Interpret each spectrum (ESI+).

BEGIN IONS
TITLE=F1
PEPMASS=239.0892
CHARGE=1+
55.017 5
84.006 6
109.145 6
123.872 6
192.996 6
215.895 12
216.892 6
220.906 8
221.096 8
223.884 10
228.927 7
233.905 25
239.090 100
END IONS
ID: Likely inorganic or metal-containing ion. A better scan would help confirm this. Retention time: 3.0 min.

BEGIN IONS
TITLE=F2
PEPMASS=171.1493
70.039 1
72.045 13 C3H6NO+ (loss of C6H13N)
83.086 4 C6H11+ (loss of C3H8N2O)
89.072 34 C3H9N2O+ (loss of C6H10)
125.961 2
130.967 1
146.961 3
147.945 2
147.964 1
148.977 11
150.936 1
171.149 100 C9H19N2O+ (precursor)
END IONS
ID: Tentatively 3-Cyclohexyl-1,1-dimethylurea, CN(C)C(=O)NC1CCCCC1 (C9H18N2O, [M+H]+). Retention time: 3.0 min.
Candidates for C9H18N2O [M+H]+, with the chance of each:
- 3-Cyclohexyl-1,1-dimethylurea, CN(C)C(=O)NC1CCCCC1 (0.56)
- not listed (0.44)

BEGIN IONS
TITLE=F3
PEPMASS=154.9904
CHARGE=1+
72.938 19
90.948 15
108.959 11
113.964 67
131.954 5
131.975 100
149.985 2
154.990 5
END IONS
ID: Likely inorganic or metal-containing ion. Retention time: 3.0 min.

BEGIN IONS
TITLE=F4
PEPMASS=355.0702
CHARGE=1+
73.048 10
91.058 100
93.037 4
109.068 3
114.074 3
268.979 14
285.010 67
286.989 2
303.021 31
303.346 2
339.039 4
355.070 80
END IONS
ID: Likely siloxane background ion. Retention time: 3.0 min.

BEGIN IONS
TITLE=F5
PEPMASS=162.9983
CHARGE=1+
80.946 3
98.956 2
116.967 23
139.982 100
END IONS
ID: Likely inorganic or metal-containing ion. Retention time: 3.0 min.

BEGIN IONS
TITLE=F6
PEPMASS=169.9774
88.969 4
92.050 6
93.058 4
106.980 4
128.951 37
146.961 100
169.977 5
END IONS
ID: Likely inorganic or metal-containing ion. Retention time: 3.1 min.

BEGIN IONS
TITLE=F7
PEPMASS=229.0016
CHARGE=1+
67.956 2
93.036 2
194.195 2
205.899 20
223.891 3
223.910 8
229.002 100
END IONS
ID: Likely inorganic or metal-containing ion. Retention time: 3.1 min.

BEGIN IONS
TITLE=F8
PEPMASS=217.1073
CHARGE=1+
55.055 3
83.050 6 C5H7O+ (loss of C5H10O4)
83.086 3 C6H11+ (loss of C4H6O5)
87.045 2
89.024 2
101.060 4 C5H9O2+ (loss of C5H8O3)
111.045 7 C6H7O2+ (loss of C4H10O3)
127.076 3
129.055 9 C6H9O3+ (loss of C4H8O2)
155.070 86 C8H11O3+ (loss of C2H6O2)
173.081 13 C8H13O4+ (loss of C2H4O)
193.948 9
193.964 4
194.944 3
199.096 7
217.107 100 C10H17O5+ (precursor)
END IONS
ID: Ion C10H17O5+, likely [M+H]+ of C10H16O5; structure open. Retention time: 3.1 min.
Candidates, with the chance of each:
- Lactone G (AA-DEG), O=C1CCCCC(=O)OCCOCCO1 as [M+H]+ (0.30)
- bis(2-hydroxyethyl) hexanedioate, O=C(CCCCC(=O)OCCO)OCCO as [M+H-H2O]+ (0.20)
- not listed (0.50)

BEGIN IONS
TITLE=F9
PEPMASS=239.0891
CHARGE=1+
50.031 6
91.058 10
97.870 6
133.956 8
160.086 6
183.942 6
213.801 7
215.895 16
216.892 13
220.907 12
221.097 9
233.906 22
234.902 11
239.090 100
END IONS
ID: Ion formula probably C10H16NaO5+. Another ion of the same compound would help confirm this. Retention time: 3.1 min.

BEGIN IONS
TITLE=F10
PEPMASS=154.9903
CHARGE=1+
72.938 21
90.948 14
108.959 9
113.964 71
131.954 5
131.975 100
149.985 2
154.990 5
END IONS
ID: Likely inorganic or metal-containing ion. Retention time: 3.1 min.

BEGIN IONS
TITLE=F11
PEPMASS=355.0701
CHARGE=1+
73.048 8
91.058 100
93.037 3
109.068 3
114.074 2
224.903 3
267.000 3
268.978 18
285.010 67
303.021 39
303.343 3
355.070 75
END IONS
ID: Likely siloxane background ion. Retention time: 3.1 min.

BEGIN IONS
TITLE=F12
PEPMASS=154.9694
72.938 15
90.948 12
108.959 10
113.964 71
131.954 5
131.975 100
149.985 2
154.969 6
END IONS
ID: Likely inorganic or metal-containing ion. Retention time: 3.1 min.

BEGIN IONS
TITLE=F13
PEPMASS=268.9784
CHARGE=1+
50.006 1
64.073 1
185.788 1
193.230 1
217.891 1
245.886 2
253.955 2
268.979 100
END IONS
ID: Likely inorganic or metal-containing ion. Retention time: 3.2 min.

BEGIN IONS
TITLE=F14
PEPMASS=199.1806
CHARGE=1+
64.991 5
74.097 90 C4H12N+ (loss of C7H11NO)
76.973 5
82.011 5
99.010 5
100.076 39 C5H10NO+ (loss of C6H13N)
143.085 5
174.985 5
175.985 12
181.064 5
199.181 100 C11H23N2O+ (precursor)
END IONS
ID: Ion C11H23N2O+, likely [M+H]+ of C11H22N2O; structure open. A better scan would help confirm this. Retention time: 3.2 min.
Candidates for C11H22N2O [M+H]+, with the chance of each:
- 3-cyclohexyl-1,1-diethylurea, CCN(CC)C(=O)NC1CCCCC1 (0.18)
- not listed (0.82)

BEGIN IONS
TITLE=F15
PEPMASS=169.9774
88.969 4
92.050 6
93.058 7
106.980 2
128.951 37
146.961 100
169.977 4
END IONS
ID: Likely inorganic or metal-containing ion. Retention time: 3.2 min.

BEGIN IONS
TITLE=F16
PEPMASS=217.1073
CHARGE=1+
55.055 2
83.050 5 C5H7O+ (loss of C5H10O4)
83.086 3 C6H11+ (loss of C4H6O5)
85.065 2
87.045 2
89.024 2
101.060 4 C5H9O2+ (loss of C5H8O3)
111.044 11 C6H7O2+ (loss of C4H10O3)
127.076 4 C7H11O2+ (loss of C3H6O3)
129.055 10 C6H9O3+ (loss of C4H8O2)
155.070 84 C8H11O3+ (loss of C2H6O2)
173.081 13 C8H13O4+ (loss of C2H4O)
193.948 9
193.965 3
194.944 5
199.097 5 C10H15O4+ (loss of H2O)
212.920 2
217.107 100 C10H17O5+ (precursor)
END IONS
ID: Ion C10H17O5+, likely [M+H]+ of C10H16O5; structure open. Retention time: 3.2 min.
Candidates, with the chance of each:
- Lactone G (AA-DEG), O=C1CCCCC(=O)OCCOCCO1 as [M+H]+ (0.30)
- bis(2-hydroxyethyl) hexanedioate, O=C(CCCCC(=O)OCCO)OCCO as [M+H-H2O]+ (0.20)
- not listed (0.50)

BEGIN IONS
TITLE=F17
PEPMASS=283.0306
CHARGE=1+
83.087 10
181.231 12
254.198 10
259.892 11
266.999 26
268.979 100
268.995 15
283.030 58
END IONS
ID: Likely inorganic or metal-containing ion. A better scan would help confirm this. Retention time: 3.2 min.

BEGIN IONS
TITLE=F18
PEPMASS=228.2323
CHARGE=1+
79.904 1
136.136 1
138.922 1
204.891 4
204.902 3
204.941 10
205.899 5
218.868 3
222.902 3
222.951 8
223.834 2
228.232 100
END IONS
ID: Likely inorganic or metal-containing ion. Retention time: 3.2 min.

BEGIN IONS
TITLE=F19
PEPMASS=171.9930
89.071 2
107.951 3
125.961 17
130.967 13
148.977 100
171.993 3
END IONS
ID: Likely inorganic or metal-containing ion. Retention time: 3.2 min.

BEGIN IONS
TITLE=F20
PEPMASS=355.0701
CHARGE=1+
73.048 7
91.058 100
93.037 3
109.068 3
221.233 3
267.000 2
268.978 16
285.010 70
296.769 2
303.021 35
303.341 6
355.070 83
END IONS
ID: Likely siloxane background ion. Retention time: 3.2 min.

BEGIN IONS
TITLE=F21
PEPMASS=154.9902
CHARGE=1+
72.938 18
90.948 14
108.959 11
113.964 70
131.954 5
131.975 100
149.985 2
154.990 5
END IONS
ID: Likely inorganic or metal-containing ion. Retention time: 3.2 min.

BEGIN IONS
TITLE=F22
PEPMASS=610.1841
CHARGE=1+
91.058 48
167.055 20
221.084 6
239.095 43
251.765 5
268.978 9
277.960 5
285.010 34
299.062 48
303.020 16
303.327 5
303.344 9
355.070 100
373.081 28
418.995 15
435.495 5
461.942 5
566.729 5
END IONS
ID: Likely siloxane background ion. Retention time: 3.2 min.

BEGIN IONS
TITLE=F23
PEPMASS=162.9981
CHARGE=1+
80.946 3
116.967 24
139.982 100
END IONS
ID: Likely inorganic or metal-containing ion. Retention time: 3.2 min.

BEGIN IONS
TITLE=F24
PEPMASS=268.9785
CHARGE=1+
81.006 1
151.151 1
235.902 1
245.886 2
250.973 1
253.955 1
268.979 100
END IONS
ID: Likely inorganic or metal-containing ion. Retention time: 3.2 min.

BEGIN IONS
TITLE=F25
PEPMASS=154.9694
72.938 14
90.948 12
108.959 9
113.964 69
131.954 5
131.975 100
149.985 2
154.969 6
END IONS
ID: Likely inorganic or metal-containing ion. Retention time: 3.3 min.

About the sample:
Mass spectrometer: Orbitrap QExactive HF
Run type: blank
Study: DOM Interlab-LCMS 2021 - lab15
